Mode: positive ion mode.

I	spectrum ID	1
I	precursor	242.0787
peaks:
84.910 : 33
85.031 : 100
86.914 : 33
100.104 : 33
The ion is C9H17KNO4+. This ion alone may not settle the call. Some main peaks are unassigned, so the spectrum may be mixed. It comes off at 4.9 min.

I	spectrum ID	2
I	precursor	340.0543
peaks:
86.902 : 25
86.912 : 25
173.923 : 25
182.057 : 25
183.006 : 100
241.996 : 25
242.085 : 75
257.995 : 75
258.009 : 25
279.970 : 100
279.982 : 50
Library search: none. No confident formula. It comes off at 4.9 min.

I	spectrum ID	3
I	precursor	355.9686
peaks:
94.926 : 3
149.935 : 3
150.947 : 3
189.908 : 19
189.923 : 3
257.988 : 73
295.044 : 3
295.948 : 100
Likely inorganic or metal-containing ion. It comes off at 4.9 min.

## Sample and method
Species: Homo sapiens
MS platform: ABI Sciex 6600 TripleTOF
Study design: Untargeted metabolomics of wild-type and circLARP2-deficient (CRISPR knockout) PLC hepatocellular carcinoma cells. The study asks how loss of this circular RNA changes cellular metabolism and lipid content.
Sample: genotype: wild type; material: Cultured cells; strain: PLC/PRF/5 (PLC) hepatocellular carcinoma cell line; chromatography: HILIC; ACQUITY UPLC BEH Amide (100 x 2.1mm,1.7um)
Dataset: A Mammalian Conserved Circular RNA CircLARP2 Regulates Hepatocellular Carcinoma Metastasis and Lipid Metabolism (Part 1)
